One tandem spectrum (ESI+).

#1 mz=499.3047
69.071	48	C5H9+
173.096	24	C12H13O+
183.117	19	C14H15+
203.070	26	C12H11O3+
211.112	26	C15H15O+
263.107	40	C18H15O2+
277.143	19	C16H21O4+
305.153	56
323.164	84	C21H23O3+
341.174	57	C21H25O4+
357.167	24
379.226	72	C25H31O3+
397.237	100	C25H33O4+
465.303	20
Which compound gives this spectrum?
Best ion formula, uncertain: C30H43O6+. Collision energy 27.5.

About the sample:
Organism listed for the study: Hypericum longistylum
MS platform: Q Exactive
Project: Reference metabolome of Hypericum longistylum, several tissues, redundant spectra removed
